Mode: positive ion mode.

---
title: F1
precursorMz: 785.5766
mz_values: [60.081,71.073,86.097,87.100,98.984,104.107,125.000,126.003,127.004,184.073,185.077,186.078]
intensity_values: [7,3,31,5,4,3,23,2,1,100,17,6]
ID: Low-mass fragments fit 86.097 C5H12N+, 60.081 C3H10N+. RT 3.9 min.

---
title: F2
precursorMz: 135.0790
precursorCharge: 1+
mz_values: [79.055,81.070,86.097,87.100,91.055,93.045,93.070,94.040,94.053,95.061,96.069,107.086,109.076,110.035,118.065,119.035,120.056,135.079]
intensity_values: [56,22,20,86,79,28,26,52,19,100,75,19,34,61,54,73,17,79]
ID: Losses from the precursor: CO to 107.086. Low-mass fragments fit 107.086 C8H11+, 95.061 C5H7N2+, 93.070 C7H9+, 93.045 C5H5N2+, 91.055 C7H7+, 81.070 C6H9+, 79.055 C6H7+. Possible markers: 91.055 (benzyl or tropylium). RT 3.9 min.

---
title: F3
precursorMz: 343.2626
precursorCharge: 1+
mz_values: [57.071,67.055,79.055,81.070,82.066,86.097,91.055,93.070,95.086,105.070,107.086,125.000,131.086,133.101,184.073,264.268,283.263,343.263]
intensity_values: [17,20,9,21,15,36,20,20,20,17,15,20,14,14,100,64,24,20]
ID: Low-mass fragments fit 133.101 C10H13+, 131.086 C10H11+, 107.086 C8H11+, 105.070 C8H9+, 95.086 C7H11+, 93.070 C7H9+, 91.055 C7H7+, 86.097 C5H12N+, 82.066 C5H8N+, 81.070 C6H9+, 79.055 C6H7+, 67.055 C5H7+, 57.071 C4H9+. Possible markers: 91.055 (benzyl or tropylium). RT 4.1 min.

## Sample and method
Species: Mus musculus
MS platform: Q Exactive Plus
Sample metadata: health: acute Chagas disease; treatment: infected, benznidazole; method: C8 column, positive mode, Q Exactive Plus; material: liver; time: 17 days after infection; strain: C3H/HeJ
Data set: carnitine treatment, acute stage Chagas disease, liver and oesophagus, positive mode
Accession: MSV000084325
